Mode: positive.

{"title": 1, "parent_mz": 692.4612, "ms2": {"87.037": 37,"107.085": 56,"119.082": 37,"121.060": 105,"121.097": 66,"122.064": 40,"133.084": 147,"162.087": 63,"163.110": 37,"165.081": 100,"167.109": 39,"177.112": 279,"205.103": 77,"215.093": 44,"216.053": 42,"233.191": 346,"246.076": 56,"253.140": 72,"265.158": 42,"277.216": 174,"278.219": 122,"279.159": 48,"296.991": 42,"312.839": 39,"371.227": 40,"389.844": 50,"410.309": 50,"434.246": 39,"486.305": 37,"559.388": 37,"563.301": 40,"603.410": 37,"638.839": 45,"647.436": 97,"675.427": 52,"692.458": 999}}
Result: Ion formula probably C36H67O12+. What was isolated is the M+1 isotope of that ion. Estimated probability 0.73. It comes off at 494 s.

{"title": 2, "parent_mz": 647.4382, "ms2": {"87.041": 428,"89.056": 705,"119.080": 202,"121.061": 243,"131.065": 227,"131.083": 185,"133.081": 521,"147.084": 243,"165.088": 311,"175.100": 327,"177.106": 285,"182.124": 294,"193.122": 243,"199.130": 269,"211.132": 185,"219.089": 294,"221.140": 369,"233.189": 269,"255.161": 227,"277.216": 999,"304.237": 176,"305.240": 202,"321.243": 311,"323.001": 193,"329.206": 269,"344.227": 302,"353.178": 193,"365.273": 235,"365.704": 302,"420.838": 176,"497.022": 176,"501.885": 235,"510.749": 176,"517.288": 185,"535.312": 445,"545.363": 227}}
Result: Ion formula probably C34H63O11+. A better scan would help confirm this. Much of the strong signal is not assigned to this ion. It comes off at 493 s.

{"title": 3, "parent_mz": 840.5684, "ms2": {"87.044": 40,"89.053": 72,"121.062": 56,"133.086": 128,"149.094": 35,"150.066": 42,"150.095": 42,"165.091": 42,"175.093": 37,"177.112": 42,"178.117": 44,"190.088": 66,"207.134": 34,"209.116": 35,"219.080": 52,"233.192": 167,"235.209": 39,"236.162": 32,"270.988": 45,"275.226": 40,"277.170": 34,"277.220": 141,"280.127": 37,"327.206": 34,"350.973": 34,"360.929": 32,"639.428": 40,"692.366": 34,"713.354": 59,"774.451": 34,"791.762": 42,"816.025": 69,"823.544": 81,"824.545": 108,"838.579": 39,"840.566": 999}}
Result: Ion formula probably C42H82NO15+. A better scan would help confirm this. It comes off at 495 s.

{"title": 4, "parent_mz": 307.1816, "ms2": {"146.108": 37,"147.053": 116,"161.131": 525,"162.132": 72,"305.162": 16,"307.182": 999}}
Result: Composition C20H23N2O+; not identified further. A better scan would help confirm this. Estimated probability 0.98. It comes off at 495 s.
Annotated peaks: 161.131: C12H17+; 307.182: C20H23N2O+ (precursor)

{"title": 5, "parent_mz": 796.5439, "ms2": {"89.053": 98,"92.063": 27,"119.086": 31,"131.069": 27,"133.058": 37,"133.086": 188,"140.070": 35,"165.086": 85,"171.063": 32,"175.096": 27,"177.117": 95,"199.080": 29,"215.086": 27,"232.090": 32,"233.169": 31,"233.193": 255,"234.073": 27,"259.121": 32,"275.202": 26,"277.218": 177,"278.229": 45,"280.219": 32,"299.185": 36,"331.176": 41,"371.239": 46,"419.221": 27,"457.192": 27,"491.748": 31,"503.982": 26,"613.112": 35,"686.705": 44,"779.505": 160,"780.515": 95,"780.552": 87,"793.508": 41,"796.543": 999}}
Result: Ion formula probably C40H78NO14+. A better scan would help confirm this. It comes off at 492 s.

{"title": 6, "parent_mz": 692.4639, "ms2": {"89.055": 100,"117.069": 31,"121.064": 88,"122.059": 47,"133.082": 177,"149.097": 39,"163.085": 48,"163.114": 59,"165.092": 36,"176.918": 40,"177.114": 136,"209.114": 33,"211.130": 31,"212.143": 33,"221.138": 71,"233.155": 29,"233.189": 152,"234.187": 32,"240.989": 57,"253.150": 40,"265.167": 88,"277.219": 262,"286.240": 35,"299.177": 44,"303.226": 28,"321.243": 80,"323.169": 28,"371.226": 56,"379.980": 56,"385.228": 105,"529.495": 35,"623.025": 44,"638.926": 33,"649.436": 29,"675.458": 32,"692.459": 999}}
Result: Ion formula probably C36H67O12+. What was isolated is the M+1 isotope of that ion. It comes off at 495 s.

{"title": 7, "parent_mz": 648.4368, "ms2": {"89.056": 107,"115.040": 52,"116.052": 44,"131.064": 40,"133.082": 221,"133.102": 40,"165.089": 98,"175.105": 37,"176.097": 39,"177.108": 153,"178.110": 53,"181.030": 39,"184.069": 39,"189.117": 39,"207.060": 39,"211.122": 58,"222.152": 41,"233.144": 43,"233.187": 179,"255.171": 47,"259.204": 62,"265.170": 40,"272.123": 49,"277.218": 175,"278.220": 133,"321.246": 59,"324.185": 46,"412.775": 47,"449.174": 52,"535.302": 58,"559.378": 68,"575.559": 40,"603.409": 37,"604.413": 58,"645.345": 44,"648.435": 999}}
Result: Ion formula probably C34H63O11+. What was isolated is the M+1 isotope of that ion. It comes off at 495 s.

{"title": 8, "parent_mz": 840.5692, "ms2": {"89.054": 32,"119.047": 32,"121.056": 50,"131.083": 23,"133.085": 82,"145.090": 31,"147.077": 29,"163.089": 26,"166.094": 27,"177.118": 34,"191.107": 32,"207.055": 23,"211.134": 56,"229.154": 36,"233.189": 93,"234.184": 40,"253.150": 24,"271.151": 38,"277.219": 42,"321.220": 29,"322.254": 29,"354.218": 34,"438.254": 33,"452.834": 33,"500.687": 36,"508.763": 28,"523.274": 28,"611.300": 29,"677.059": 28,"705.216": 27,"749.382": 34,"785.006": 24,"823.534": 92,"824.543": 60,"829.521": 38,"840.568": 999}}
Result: Ion formula probably C42H82NO15+. The call may need more than this one scan. Estimated probability 0.63. It comes off at 494 s.
Annotated peaks: 191.107: C12H15O2+; 211.134: C12H19O3+; 233.189: C16H25O+; 234.184: C15H24NO+; 271.151: C14H23O5+; 321.220: C23H29O+; 322.254: C23H32N+; 354.218: C26H28N+; 523.274: C24H43O12+; 823.534: C42H79O15+ (loss of NH3); 840.568: C42H82NO15+ (precursor)

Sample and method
Species: Citrus sinensis
Acquired on: maXis 4G
Run details: extract: ethanol (100%); material: leaf
Dataset: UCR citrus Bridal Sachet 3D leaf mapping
